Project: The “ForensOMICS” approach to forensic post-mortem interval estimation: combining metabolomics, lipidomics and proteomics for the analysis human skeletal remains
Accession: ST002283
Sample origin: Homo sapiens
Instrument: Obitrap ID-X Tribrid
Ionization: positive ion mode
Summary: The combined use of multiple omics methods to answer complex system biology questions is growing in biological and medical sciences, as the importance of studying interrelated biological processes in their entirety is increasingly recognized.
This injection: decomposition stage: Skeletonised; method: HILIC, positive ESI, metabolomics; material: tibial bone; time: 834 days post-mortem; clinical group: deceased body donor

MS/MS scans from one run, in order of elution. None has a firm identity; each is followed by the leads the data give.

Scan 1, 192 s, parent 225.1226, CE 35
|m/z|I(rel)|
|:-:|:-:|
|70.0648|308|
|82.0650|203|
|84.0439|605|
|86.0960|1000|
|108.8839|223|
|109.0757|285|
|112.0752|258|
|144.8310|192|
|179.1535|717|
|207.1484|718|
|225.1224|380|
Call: Composition C11H17N2O3+; not identified further. This scan alone may not settle the call. The spectrum may be mixed.
Peaks: 225.1224: precursor | 112.0752: C6H10NO+ | 109.0757: C6H9N2+ | 86.0960: C5H12N+ | 84.0439: C4H6NO+ | 82.0650: C5H8N+ | 70.0648: C4H8N+
Possible structures for C11H18N2O4 [M+H-H2O]+ (probability): Pyroglutamylleucine, CC(C)CC(NC(=O)C1CCC(=O)N1)C(=O)O: 0.10 | none of these: 0.90

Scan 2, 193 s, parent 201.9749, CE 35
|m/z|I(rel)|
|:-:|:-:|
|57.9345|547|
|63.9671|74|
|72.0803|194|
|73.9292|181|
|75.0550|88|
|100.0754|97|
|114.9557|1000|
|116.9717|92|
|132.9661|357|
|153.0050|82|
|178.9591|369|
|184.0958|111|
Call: Reads as inorganic or metal-containing ion. The spectrum may be mixed.

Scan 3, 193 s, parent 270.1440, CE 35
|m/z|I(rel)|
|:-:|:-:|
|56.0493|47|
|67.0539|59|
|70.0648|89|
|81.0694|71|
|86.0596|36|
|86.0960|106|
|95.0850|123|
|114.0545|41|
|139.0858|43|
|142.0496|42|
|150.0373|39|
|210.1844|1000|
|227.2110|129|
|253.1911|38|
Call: Ion formula probably C12H20N3O4+. This scan alone may not settle the call. Much of the strong signal is not assigned to this ion. The spectrum may be mixed.

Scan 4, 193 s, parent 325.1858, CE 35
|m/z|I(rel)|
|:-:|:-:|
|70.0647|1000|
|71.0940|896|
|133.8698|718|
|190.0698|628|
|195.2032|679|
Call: Composition C15H25N4O4+; not identified further. This scan alone may not settle the call. The spectrum may be mixed.

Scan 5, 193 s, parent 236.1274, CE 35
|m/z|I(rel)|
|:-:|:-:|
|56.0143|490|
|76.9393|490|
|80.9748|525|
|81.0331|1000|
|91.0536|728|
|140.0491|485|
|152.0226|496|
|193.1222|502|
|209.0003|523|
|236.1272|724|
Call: Ion formula probably C13H18NO3+.
Peaks: 236.1272: precursor | 193.1222: C12H17O2+ loss of HNCO | 140.0491: C10H6N+ loss of C3H12O3 | 91.0536: C7H7+ | 81.0331: C5H5O+

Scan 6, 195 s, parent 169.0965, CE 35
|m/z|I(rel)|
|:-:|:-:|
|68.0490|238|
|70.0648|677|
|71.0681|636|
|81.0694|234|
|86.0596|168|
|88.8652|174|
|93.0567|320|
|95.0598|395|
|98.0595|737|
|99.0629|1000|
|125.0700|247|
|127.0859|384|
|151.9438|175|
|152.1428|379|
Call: Ion formula probably C8H13N2O2+.
Peaks: 127.0859: C6H11N2O+ loss of C2H2O | 125.0700: C6H9N2O+ loss of C2H4O | 98.0595: C5H8NO+ loss of C3H5NO | 95.0598: C5H7N2+ loss of C3H6O2 | 93.0567: C6H7N+• | 86.0596: C4H8NO+ loss of C4H5NO | 81.0694: C6H9+ loss of C2H4N2O2 | 70.0648: C4H8N+ loss of C4H5NO2 | 68.0490: C4H6N+
Possible structures for C8H12N2O2 [M+H]+ (probability): Cyclo(-Ala-Pro), CC1N=C(O)C2CCCN2C1=O: 0.09 | CCN1C(=O)CN2C(=O)CCC12: 0.05 | none of these: 0.86

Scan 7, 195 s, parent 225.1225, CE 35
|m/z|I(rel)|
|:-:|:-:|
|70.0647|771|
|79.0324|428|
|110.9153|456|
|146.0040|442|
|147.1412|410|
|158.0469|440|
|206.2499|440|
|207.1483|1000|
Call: Ion formula probably C11H17N2O3+. This scan alone may not settle the call. The spectrum may be mixed.

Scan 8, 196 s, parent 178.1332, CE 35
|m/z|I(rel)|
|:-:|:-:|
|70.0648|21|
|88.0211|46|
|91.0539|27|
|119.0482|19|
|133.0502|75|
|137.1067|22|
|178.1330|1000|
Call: Composition C10H16N3+; not identified further. This scan alone may not settle the call.

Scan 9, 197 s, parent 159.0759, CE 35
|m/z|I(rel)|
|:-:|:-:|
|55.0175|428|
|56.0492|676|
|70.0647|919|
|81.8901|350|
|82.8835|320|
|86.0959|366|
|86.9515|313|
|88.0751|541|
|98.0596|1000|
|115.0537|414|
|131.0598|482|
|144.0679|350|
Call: Likely formula C6H10N2O3 ([M+H]+, ion C6H11N2O3+). The spectrum may be mixed.
Peaks: 98.0596: C5H8NO+ loss of CH3NO2 | 88.0751: C4H10NO+ loss of C2HNO2 | 70.0647: C4H8N+ loss of C2H3NO3 | 56.0492: C3H6N+ | 55.0175: C3H3O+
Possible structures for C6H10N2O3 [M+H]+ (probability): 1-(Hydroxymethyl)-5,5-dimethylhydantoin, CC1(C)C(=O)NC(=O)N1CO: 0.15 | none of these: 0.85

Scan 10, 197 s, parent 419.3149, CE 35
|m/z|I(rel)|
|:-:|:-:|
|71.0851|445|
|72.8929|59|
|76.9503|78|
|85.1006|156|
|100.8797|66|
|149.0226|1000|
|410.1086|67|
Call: Likely formula C26H42O4 ([M+H]+, ion C26H43O4+). Likely class: Benzene and substituted derivatives.
Peaks: 149.0226: C8H5O3+ | 85.1006: C6H13+ | 71.0851: C5H11+
Possible structures for C26H42O4 [M+H]+ (probability): Diisononyl phthalate, CC(C)CCCCCCOC(=O)c1ccccc1C(=O)OCCCCCCC(C)C: 0.30 | Bis(3,5,5-trimethylhexyl) phthalate, CC(CCOC(=O)c1ccccc1C(=O)OCCC(C)CC(C)(C)C)CC(C)(C)C: 0.05 | bis(2,4-dimethylheptyl) benzene-1,2-dicarboxylate, CCCC(C)CC(C)COC(=O)c1ccccc1C(=O)OCC(C)CC(C)CCC: 0.03 | none of these: 0.62

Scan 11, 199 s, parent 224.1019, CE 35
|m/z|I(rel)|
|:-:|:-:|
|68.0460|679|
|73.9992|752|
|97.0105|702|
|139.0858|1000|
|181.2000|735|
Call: Ion formula probably C10H14N3O3+.

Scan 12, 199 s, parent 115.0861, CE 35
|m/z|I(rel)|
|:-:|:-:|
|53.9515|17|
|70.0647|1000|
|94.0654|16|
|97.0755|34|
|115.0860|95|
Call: Composition C5H11N2O+; not identified further.
Peaks: 115.0860: precursor | 70.0647: C4H8N+ loss of CH3NO
Possible structures (probability): Ornithine, NCCCC(N)C(=O)O as [M+H-H2O]+: 0.30 | prolinamide, NC(=O)C1CCCN1 as [M+H]+: 0.06 | 3-aminopiperidin-2-one, NC1CCCNC1=O as [M+H]+: 0.04 | none of these: 0.60

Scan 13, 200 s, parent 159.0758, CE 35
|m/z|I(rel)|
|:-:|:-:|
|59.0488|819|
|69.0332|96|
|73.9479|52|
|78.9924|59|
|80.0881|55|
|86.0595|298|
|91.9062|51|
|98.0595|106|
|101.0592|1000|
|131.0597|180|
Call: Likely formula C6H10N2O3 ([M+H]+, ion C6H11N2O3+). The spectrum may be mixed.
Peaks: 101.0592: C5H9O2+ loss of CH2N2O | 98.0595: C5H8NO+ loss of CH3NO2 | 86.0595: C4H8NO+ loss of C2H3NO2 | 69.0332: C4H5O+ loss of C2H6N2O2 | 59.0488: C3H7O+

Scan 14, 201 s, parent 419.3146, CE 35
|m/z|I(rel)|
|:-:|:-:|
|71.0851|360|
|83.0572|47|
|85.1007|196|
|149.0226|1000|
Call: [M+H]+ of C26H42O4; probably Diisononyl phthalate, CC(C)CCCCCCOC(=O)c1ccccc1C(=O)OCCCCCCC(C)C or a near isomer.
Peaks: 149.0226: C8H5O3+ | 85.1007: C6H13+ | 71.0851: C5H11+
Possible structures for C26H42O4 [M+H]+ (probability): Diisononyl phthalate, CC(C)CCCCCCOC(=O)c1ccccc1C(=O)OCCCCCCC(C)C: 0.21 | Bis(3,5,5-trimethylhexyl) phthalate, CC(CCOC(=O)c1ccccc1C(=O)OCCC(C)CC(C)(C)C)CC(C)(C)C: 0.09 | bis(2,4-dimethylheptyl) benzene-1,2-dicarboxylate, CCCC(C)CC(C)COC(=O)c1ccccc1C(=O)OCC(C)CC(C)CCC: 0.05 | Dinonyl phthalate, CCCCCCCCCOC(=O)c1ccccc1C(=O)OCCCCCCCCC: 0.04 | none of these: 0.61

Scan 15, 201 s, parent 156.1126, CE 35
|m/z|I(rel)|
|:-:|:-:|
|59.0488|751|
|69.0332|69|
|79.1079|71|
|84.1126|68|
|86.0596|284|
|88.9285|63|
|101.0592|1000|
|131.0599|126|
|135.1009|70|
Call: Ion formula probably C7H14N3O+.
